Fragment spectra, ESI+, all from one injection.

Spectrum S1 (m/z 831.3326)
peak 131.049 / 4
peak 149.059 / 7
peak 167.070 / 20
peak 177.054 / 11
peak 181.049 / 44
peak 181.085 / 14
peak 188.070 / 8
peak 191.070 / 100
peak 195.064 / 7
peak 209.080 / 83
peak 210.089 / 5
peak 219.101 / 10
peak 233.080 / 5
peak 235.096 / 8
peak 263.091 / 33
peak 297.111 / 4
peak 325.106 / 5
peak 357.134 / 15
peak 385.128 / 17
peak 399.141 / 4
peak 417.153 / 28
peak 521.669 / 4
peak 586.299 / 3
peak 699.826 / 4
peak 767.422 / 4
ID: Best ion formula, uncertain: C41H50N4NaO13+. What was isolated is the M+2 isotope of that ion. Eluted at 337 s.

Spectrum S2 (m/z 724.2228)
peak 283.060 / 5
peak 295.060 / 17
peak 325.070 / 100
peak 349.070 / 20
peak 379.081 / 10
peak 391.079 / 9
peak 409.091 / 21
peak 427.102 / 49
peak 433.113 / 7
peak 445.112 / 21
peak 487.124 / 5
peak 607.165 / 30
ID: Best ion formula, uncertain: C36H38NO15+. Eluted at 336 s.
Peaks:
283.060 = C16H11O5+
295.060 = C17H11O5+
325.070 = C18H13O6+
349.070 = C20H13O6+
379.081 = C21H15O7+
409.091 = C22H17O8+
427.102 = C22H19O9+
433.113 = C21H21O10+
445.112 = C22H21O10+
487.124 = C24H23O11+
607.165 = C28H31O15+

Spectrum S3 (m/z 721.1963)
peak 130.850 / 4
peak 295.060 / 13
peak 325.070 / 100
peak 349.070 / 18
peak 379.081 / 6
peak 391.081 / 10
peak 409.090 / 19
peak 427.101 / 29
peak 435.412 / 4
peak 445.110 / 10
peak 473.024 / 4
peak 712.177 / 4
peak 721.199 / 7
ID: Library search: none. Ranked ion formulas (unconfirmed): C31H38NaO18+ (score 0.32, explains 82%); C26H42O21P+ (score 0.20, explains 86%). Eluted at 359 s.

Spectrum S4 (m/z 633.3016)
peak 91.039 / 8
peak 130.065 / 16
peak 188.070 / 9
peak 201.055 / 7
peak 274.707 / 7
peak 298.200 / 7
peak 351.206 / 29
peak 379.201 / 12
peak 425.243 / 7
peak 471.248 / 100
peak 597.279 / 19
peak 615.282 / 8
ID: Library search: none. Ranked ion formulas (unconfirmed): C32H45N2O11+ (score 0.15, explains 83%). Neutral losses: 2 H2O to 597.279, C6H10O5 to 471.248. Small ions: 130.065 C9H8N+, 91.039 C3H7O3+. Possible markers: 130.065 (indole methylene). Eluted at 378 s.

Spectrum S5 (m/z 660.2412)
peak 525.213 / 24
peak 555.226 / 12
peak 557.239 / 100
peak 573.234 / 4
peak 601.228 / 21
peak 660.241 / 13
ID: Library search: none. Ranked ion formulas (unconfirmed): C34H39NNaO11+ (score 0.08, explains 100%). Eluted at 501 s.

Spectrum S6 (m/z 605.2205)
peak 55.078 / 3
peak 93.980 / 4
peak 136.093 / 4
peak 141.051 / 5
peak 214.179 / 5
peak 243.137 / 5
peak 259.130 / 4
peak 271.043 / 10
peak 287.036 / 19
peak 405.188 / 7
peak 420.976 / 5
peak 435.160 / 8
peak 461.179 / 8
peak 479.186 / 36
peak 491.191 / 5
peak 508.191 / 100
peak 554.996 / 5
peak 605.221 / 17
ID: Ion C28H38NaO13+, likely [M+Na]+ of C28H38O13; structure open. This ion alone may not settle the call. Eluted at 372 s.
Peaks:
243.137 = C16H19O2+
271.043 = C9H12NaO8+
405.188 = C20H30NaO7+
508.191 = C23H33NaO11+•
605.221 = C28H38NaO13+ (precursor)

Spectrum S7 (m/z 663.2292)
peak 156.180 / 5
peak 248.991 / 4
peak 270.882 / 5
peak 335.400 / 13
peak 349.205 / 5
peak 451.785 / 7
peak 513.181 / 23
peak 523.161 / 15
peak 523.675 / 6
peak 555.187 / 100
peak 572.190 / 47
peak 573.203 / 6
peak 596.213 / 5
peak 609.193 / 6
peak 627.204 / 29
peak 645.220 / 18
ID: The ion is C32H39O15+. This scan alone may not settle the call. Eluted at 359 s.
Peaks:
513.181 = C20H33O15+
555.187 = C29H31O11+
572.190 = C29H32O12+•
645.220 = C32H37O14+ (H2O lost)

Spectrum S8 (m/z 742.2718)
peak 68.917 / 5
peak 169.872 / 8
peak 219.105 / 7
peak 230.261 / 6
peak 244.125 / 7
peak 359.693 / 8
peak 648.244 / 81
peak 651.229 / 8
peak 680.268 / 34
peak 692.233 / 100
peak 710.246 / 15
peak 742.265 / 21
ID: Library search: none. Ranked ion formulas (unconfirmed): C37H44NO15+ (score 0.37, explains 78%). Neutral losses: CH4O to 710.246. Eluted at 380 s.

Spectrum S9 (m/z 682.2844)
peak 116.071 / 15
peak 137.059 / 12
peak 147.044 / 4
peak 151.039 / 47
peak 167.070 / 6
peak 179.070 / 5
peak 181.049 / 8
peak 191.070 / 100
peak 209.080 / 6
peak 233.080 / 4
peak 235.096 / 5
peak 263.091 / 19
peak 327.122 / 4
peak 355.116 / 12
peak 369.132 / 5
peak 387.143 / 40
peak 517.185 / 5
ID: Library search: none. Ranked ion formulas (unconfirmed): C29H49NO15P+ (score 0.25, explains 100%); C36H44NO12+ (score 0.12, explains 97%). Small ions: 116.071 C5H10NO2+. Eluted at 318 s.

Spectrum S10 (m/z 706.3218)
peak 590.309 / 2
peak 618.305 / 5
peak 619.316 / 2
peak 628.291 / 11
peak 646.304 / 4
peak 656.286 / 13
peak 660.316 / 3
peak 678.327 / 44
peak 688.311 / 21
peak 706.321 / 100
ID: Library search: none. Ranked ion formulas (unconfirmed): C39H48NO11+ (score 0.64, explains 81%). If right, neutral C39H47NO11, [M+H]+. Under C39H48NO11+: main product ions: 688.311 C39H46NO10+, 678.327 C38H48NO10+, 660.316 C38H46NO9+, 656.286 C38H42NO9+, 646.304 C37H44NO9+, 628.291 C37H42NO8+, 618.305 C36H44NO8+. Neutral losses: H2O to 688.311, CO to 678.327. Eluted at 437 s.

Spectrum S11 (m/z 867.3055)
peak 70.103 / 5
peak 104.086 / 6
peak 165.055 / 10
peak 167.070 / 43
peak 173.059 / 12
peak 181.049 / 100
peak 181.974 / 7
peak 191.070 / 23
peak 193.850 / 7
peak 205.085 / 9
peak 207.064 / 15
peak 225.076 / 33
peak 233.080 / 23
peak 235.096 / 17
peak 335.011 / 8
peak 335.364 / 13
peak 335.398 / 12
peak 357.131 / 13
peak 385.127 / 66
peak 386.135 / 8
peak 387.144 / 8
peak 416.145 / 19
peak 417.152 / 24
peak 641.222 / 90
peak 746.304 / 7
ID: Ion C44H51O18+, likely [M+H]+ of C44H50O18; structure open. Eluted at 332 s.
Structure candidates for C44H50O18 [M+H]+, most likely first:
COc1cc(C(=O)C(CO)Oc2c(OC)cc(C3OCC4C(c5cc(OC)c(OC(CO)C(=O)c6cc(OC)c(O)c(OC)c6)c(OC)c5)OCC34)cc2OC)cc(OC)c1O (in silico): 13%
none of these: 87%
Peaks:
165.055 = C9H9O3+
167.070 = C9H11O3+
173.059 = C11H9O2+
181.049 = C9H9O4+
191.070 = C11H11O3+
205.085 = C12H13O3+
225.076 = C11H13O5+
233.080 = C13H13O4+
235.096 = C13H15O4+
385.127 = C21H21O7+
387.144 = C21H23O7+
416.145 = C22H24O8+•
641.222 = C33H37O13+

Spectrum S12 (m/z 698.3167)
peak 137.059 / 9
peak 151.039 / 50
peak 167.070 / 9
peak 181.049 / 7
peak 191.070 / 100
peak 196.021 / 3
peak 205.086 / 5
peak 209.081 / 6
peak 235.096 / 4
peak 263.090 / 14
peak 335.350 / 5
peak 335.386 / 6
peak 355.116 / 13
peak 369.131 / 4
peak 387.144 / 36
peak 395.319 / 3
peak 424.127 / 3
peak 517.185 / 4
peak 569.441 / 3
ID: Ion C37H48NO12+, likely [M+NH4]+ of C37H44O12; structure open. Class: Furanoid lignans. Eluted at 337 s.
Peaks:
137.059 = C8H9O2+
151.039 = C8H7O3+
167.070 = C9H11O3+
181.049 = C9H9O4+
191.070 = C11H11O3+
205.086 = C12H13O3+
209.081 = C11H13O4+
355.116 = C20H19O6+
387.144 = C21H23O7+

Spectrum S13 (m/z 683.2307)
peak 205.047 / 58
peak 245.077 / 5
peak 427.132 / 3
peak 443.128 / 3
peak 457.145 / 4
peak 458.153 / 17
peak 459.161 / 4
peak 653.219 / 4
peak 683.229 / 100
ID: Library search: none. Ranked ion formulas (unconfirmed): C30H39N2O16+ (score 0.30, explains 100%). Eluted at 327 s.

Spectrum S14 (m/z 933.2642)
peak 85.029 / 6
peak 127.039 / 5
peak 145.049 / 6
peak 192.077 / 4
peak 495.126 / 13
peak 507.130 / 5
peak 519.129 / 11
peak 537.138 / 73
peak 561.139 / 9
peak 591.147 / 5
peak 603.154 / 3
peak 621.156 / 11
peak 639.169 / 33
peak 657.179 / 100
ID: Best ion formula, uncertain: C43H49O23+. Eluted at 312 s.
Peaks:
85.029 = C4H5O2+
127.039 = C6H7O3+
145.049 = C6H9O4+
507.130 = C27H23O10+
519.129 = C28H23O10+
537.138 = C28H25O11+
561.139 = C30H25O11+
639.169 = C32H31O14+
657.179 = C32H33O15+

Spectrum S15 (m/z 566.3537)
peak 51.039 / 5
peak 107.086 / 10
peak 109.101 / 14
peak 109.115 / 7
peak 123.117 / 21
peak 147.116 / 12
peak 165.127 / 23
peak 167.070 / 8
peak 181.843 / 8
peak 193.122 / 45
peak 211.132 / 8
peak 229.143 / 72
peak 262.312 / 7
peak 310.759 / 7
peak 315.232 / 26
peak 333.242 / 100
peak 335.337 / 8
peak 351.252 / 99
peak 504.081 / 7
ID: Best ion formula, uncertain: C27H52NO11+. This scan alone may not settle the call. Eluted at 321 s.

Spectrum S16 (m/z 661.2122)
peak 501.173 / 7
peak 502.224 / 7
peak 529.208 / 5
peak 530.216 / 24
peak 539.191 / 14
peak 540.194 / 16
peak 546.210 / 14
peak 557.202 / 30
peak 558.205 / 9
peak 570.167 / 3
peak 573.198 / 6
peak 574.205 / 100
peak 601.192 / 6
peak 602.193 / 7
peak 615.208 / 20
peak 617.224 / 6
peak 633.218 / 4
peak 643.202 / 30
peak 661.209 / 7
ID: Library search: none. No confident formula. Neutral losses: H2O to 643.202, CH2O2 to 615.208. Eluted at 466 s.

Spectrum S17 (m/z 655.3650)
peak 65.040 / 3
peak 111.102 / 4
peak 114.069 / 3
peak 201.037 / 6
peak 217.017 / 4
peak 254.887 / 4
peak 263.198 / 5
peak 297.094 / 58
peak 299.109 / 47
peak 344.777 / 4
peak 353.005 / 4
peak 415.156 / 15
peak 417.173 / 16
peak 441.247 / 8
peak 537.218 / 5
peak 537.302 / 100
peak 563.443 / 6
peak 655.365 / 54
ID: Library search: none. Ranked ion formulas (unconfirmed): C32H56NaO12+ (score 0.15, explains 70%). Eluted at 432 s.

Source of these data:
Organism or sample type: Celtis occidentalis
Instrument: Orbitrap Fusion
Study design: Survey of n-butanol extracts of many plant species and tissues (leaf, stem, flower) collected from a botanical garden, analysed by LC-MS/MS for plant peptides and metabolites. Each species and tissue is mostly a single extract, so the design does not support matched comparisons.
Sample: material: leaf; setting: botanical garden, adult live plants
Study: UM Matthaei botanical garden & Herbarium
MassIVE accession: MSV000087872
